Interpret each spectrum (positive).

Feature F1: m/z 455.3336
95.086 [1][C7H11+]  114.998 [1]  115.037 [19][C3H8NaO3+]
116.041 [1]  121.103 [1]  157.097 [1]
165.091 [1][C10H13O2+]  167.109 [1]  173.144 [1]
202.116 [1]  219.168 [1]  304.719 [1]
306.327 [1]  363.286 [4][C21H40NaO3+ (loss of C3H8O3)]  364.267 [1]
364.295 [1]  397.208 [1]  411.220 [1]
421.335 [1]  436.335 [1]  452.367 [1]
455.333 [100][precursor]
Annotation: Ion formula probably C24H48NaO6+. A better scan would help confirm this. (p = 0.79). Elutes at 4.5 min.

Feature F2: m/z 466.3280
121.101 [6][C9H13+]  133.101 [8][C10H13+]  135.119 [10]
147.118 [9]  149.094 [14]  149.131 [10][C11H17+]
155.010 [6][C3H8O5P+]  161.131 [6][C12H17+]  175.142 [7]
177.164 [8][C13H21+]  203.177 [8]  215.179 [9][C16H23+]
242.202 [7]  294.249 [9]  294.316 [100][C20H40N+ (loss of C3H9O6P)]
295.318 [19]  312.326 [15][C20H42NO+ (loss of C3H7O5P)]  313.324 [8]
392.292 [8][C20H43NO4P+ (loss of C3H6O2)]  409.350 [8]  448.320 [9][C23H47NO5P+ (loss of H2O)]
466.326 [6][precursor]
Annotation: Likely the lipid LPE O-18:1 (C23H48NO6P, [M+H]+). (p = 0.76). Elutes at 4.5 min.

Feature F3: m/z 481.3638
109.098 [14]  111.077 [8]  119.085 [8][C9H11+]
123.119 [8]  133.100 [8][C10H13+]  135.111 [9]
149.130 [10]  159.117 [12][C12H15+]  161.131 [9]
163.114 [8]  163.148 [8][C12H19+]  165.091 [16][C10H13O2+]
175.147 [17][C13H19+]  191.180 [10][C14H23+]  203.182 [14]
219.174 [12][C15H23O+]  229.191 [13]  233.190 [8][C16H25O+]
287.236 [8]  423.364 [18][C30H47O+ (loss of H3NaO2)]  479.310 [19]
481.363 [100][precursor]
Annotation: Likely formula C30H50O3 ([M+Na]+, ion C30H50NaO3+). A better scan would help confirm this. (p = 0.82). Elutes at 4.6 min.

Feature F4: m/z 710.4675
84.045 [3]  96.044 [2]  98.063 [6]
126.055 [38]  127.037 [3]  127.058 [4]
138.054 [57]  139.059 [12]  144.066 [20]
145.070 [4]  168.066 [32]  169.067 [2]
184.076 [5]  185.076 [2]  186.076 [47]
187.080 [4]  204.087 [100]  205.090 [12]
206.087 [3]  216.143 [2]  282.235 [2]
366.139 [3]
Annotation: Small ions: 168.066 C8H10NO3+, 126.055 C6H8NO2+. Formula: undetermined. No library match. Elutes at 4.6 min.

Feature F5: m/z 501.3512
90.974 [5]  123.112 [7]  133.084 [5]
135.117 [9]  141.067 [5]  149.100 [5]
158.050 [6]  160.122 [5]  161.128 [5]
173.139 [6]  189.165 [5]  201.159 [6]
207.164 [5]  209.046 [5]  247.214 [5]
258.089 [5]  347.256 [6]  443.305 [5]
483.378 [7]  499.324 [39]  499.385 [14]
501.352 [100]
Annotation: Small ions: 173.139 C7H17N4O+, 135.117 C10H15+. Formula: undetermined. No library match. Elutes at 4.6 min.

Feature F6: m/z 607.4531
95.088 [4]  109.102 [4]  123.121 [4]
141.016 [4][C4H6NaO4+]  147.113 [6]  151.074 [8][C9H11O2+]
155.015 [4]  165.091 [50][C10H13O2+]  166.092 [6]
175.071 [4]  191.108 [5]  217.083 [6]
218.095 [4]  233.085 [4]  281.227 [4][C21H29+]
293.211 [4][C18H29O3+]  301.205 [4]  301.295 [5]
337.175 [5]  337.234 [53][C18H34NaO4+]  338.239 [13]
607.452 [100][precursor]
Annotation: Ion formula probably C34H64NaO7+. Elutes at 4.7 min.

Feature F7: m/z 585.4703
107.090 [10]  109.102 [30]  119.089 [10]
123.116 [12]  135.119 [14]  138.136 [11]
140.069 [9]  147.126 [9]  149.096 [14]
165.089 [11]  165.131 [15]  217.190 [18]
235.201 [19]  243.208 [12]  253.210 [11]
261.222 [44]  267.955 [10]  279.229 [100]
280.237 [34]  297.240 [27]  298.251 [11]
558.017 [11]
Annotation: Ion formula probably C34H65O7+. A better scan would help confirm this. Elutes at 4.7 min.

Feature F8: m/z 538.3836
86.101 [10]  104.035 [7]  104.109 [38]
124.999 [16][C2H6O4P+]  139.072 [8]  151.073 [11]
155.011 [12]  175.108 [8]  184.073 [100][C5H15NO4P+]
204.097 [13]  211.150 [7]  242.277 [8]
246.003 [8]  270.972 [10]  282.128 [8]
283.243 [7][C21H31+]  343.219 [11]  355.317 [10]
373.306 [8]  417.267 [9]  478.239 [8]
538.391 [13][precursor]
Annotation: Likely formula C27H56NO7P ([M+H]+, ion C27H57NO7P+). Class: Glycerophospholipids. (p = 0.76). Elutes at 4.7 min.

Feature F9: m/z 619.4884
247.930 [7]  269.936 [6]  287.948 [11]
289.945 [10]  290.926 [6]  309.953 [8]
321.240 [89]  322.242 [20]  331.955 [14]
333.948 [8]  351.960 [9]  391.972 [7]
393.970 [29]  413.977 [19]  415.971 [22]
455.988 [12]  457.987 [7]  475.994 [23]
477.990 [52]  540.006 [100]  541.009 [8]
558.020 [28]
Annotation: The ion is C36H68NaO6+. Much of the strong signal is not assigned to this ion. Elutes at 4.8 min.

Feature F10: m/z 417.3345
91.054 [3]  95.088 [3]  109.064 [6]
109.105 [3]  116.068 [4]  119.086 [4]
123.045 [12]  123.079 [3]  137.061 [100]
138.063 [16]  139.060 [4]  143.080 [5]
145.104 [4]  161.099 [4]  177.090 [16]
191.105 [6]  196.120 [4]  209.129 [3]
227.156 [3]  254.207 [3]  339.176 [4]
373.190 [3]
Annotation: Ion formula probably C27H45O3+. Elutes at 4.8 min.

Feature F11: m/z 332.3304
91.053 [48][C7H7+]  92.058 [8]  109.098 [8]
117.070 [6][C9H9+]  119.089 [6]  123.115 [7]
131.086 [7][C10H11+]  148.085 [7]  172.090 [7]
201.873 [6]  202.181 [8]  214.252 [7][C14H32N+ (loss of C9H10)]
230.149 [6]  240.267 [100][C16H34N+ (loss of C7H8)]  241.274 [20]
242.273 [9]  305.286 [6]  311.226 [6]
332.334 [30][precursor]
Annotation: Likely Benzyl-dimethyl-tetradecylammonium, CCCCCCCCCCCCCC[N+](C)(C)Cc1ccccc1 or a close isomer (C23H42N, [M]+). Class: Benzene and substituted derivatives. A better scan would help confirm this. (p = 0.90). Elutes at 4.9 min.
Ranked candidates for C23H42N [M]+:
- 0.90 Benzyl-dimethyl-tetradecylammonium, CCCCCCCCCCCCCC[N+](C)(C)Cc1ccccc1
- 0.10 not listed

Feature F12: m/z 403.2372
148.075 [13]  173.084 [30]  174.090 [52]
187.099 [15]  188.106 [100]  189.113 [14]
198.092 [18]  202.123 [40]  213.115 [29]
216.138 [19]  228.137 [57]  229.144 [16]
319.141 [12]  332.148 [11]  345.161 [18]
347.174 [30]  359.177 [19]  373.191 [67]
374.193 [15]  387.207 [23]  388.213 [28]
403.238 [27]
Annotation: Neutral losses: C4H8 to 347.174. Tentative formulas, best first: C26H31N2O2+ (86% of fragment height). Under C26H31N2O2+: main product ions: 387.207 C25H27N2O2+, 373.191 C24H25N2O2+, 359.177 C23H23N2O2+, 347.174 C22H23N2O2+, 345.161 C22H21N2O2+, 228.137 C15H18NO+, 216.138 C14H18NO+, 202.123 C13H16NO+, 198.092 C13H12NO+, 188.106 C12H14NO+, 174.090 C11H12NO+, 148.075 C9H10NO+. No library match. Elutes at 5.0 min.

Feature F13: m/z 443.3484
90.974 [42]  109.100 [45][C8H13+]  111.078 [63][C5H12NaO+]
121.101 [57][C9H13+]  133.100 [100]  135.117 [75][C10H15+]
139.115 [43]  147.114 [64]  149.132 [83][C11H17+]
159.110 [57]  161.132 [95][C12H17+]  173.129 [53]
175.149 [93][C13H19+]  177.125 [52][C10H18NaO+]  177.164 [45][C13H21+]
187.145 [49]  189.161 [71]  205.158 [46][C14H21O+]
215.179 [66][C16H23+]  229.193 [50]  231.175 [59][C16H23O+]
255.211 [47]
Annotation: Ion formula probably C27H48NaO3+. Class: Steroids and steroid derivatives. (p = 0.80). Elutes at 5.0 min.
Ranked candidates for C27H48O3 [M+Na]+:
- 0.10 5beta-cholestane-3alpha,7alpha,24-triol, CC(C)C(O)CCC(C)C1CCC2C3C(O)CC4CC(O)CCC4(C)C3CCC12C
- 0.05 5beta-Cholestane-3beta,7alpha,25-triol, CC(CCCC(C)(C)O)C1CCC2C3C(O)CC4CC(O)CCC4(C)C3CCC12C
- 0.85 not listed

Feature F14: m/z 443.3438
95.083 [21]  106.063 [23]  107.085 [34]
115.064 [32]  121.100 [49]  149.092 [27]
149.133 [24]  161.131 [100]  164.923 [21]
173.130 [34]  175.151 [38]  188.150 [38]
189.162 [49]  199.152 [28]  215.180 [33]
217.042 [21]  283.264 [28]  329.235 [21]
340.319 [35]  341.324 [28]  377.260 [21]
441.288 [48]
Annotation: Small ions: 149.133 C11H17+, 121.100 C9H13+, 107.085 C8H11+. Formula: undetermined. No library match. Elutes at 5.0 min.

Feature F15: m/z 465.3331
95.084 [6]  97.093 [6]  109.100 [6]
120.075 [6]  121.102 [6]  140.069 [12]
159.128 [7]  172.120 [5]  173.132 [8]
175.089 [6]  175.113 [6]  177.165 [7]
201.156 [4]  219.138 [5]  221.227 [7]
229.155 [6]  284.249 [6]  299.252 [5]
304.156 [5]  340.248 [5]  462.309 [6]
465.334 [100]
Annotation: The ion is C29H46NaO3+. Another ion of the same compound would help confirm this. Elutes at 5.1 min.

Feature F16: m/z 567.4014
133.100 [46][C10H13+]  135.118 [34]  145.048 [27]
147.115 [33]  159.117 [38][C12H15+]  161.133 [40][C12H17+]
163.148 [32][C12H19+]  173.131 [30]  175.148 [35][C13H19+]
177.165 [40][C13H21+]  187.146 [41]  189.165 [57]
201.165 [78][C15H21+]  203.178 [79][C15H23+]  205.160 [33]
217.194 [27][C16H25+]  219.175 [27][C15H23O+]  229.197 [32]
257.227 [27][C19H29+]  269.225 [36][C20H29+]  423.361 [100][C30H47O+ (loss of C6H8O4)]
424.364 [26]
Annotation: Ion formula probably C36H55O5+. (p = 0.88). Elutes at 5.2 min.
Ranked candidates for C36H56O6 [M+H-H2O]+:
- 0.14 CC1=C(O)C(=O)CC(OC2CC(C)(C)CC3C4=CCC5C6(C)CCC(O)C(C)(CO)C6CCC5(C)C4(C)CCC23C)O1
- 0.86 not listed

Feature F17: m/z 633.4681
97.065 [6][C6H9O+]  123.117 [5][C9H15+]  135.117 [5][C10H15+]
150.135 [5]  159.098 [4]  175.044 [5]
181.122 [6][C11H17O2+]  196.098 [4]  201.155 [5]
205.152 [5]  268.157 [5]  279.688 [5]
319.225 [20]  325.240 [4]  337.154 [5]
337.234 [100][C18H34NaO4+]  338.236 [11]  339.242 [5]
373.213 [4]  383.322 [4]  441.231 [5]
633.463 [17][precursor]
Annotation: Ion formula probably C36H66NaO7+. (p = 0.71). Elutes at 5.2 min.
Ranked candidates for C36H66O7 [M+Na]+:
- 0.06 CCCCCC=CCC(O)C(O)CCCCCCCC(=O)OC(CCCCCCCC(=O)O)C(O)CC=CCCCCC (in silico)
- 0.03 CCCCCC=CCC(O)C(O)CCCCCCCC(=O)OC(CC=CCCCCC)C(O)CCCCCCCC(=O)O (in silico)
- 0.03 CCCCCCC(O)CC=CCCCCCCC(O)C(=O)OC(CCCCCCC=CCC(O)CCCCCC)C(=O)O (in silico)
- 0.88 not listed

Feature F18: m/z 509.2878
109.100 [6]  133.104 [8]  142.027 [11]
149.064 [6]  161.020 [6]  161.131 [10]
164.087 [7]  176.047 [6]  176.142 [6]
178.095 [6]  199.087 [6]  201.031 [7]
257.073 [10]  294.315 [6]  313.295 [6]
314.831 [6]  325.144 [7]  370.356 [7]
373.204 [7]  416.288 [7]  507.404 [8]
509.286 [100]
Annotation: Ion formula probably C29H42NaO6+. A better scan would help confirm this. Elutes at 5.5 min.

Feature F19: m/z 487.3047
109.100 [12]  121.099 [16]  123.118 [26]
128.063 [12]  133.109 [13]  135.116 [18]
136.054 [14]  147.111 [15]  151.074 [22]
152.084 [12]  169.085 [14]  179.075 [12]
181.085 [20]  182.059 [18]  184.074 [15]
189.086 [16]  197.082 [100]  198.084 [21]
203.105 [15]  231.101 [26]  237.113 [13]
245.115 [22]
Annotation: The ion is C29H43O6+. A better scan would help confirm this. Elutes at 5.5 min.

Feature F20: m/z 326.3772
123.119 [2]  133.106 [2]  144.997 [1]
145.103 [2]  147.086 [2]  151.147 [1]
180.142 [2]  184.204 [5]  185.213 [2]
186.222 [55][C12H28N+ (loss of C10H20)]  187.183 [2]  187.225 [6]
188.235 [2]  191.113 [2]  268.118 [2]
308.279 [1]  316.936 [2]  326.377 [100][precursor]
Annotation: [M]+ of C22H48N; a weak lead is Didecyl-dimethylammonium, CCCCCCCCCC[N+](C)(C)CCCCCCCCCC or something close to it. Class: Organonitrogen compounds. A better scan would help confirm this. (p = 0.54). Elutes at 5.6 min.
Ranked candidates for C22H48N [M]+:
- 0.54 Didecyl-dimethylammonium, CCCCCCCCCC[N+](C)(C)CCCCCCCCCC
- 0.46 not listed

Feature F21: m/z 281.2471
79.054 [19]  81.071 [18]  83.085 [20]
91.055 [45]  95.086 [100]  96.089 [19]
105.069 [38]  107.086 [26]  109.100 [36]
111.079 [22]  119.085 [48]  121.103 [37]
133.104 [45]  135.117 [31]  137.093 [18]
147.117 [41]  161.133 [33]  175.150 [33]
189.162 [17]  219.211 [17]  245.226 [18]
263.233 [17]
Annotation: The ion is C18H33O2+. Elutes at 5.7 min.

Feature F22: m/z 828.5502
86.098 [13]  109.100 [20][C8H13+]  146.982 [100][C2H5NaO4P+]
164.992 [13][C2H7NaO5P+]  184.072 [59]  441.234 [9]
500.315 [8][C26H47NO6P+]  505.335 [9]  513.231 [9]
568.536 [23]  623.445 [8]  623.508 [22]
624.500 [15][C40H66NO4+]  645.484 [93]  646.484 [45]
647.493 [16]  766.552 [11][C45H78NNaO5P+ (loss of CH2O3)]  767.567 [9]
769.485 [51]  770.480 [30]  771.488 [10]
828.550 [44][precursor]
Annotation: Likely the lipid PC 38:6 (C46H80NO8P, [M+Na]+). (p = 0.76). Elutes at 6.1 min.

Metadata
Source: Mus musculus
Mass spectrometer: impact
Genotype: ApoE knockout
Material: feces
Data set: ApoE-Knockout Mice Hypoxia Antibiotics
Repository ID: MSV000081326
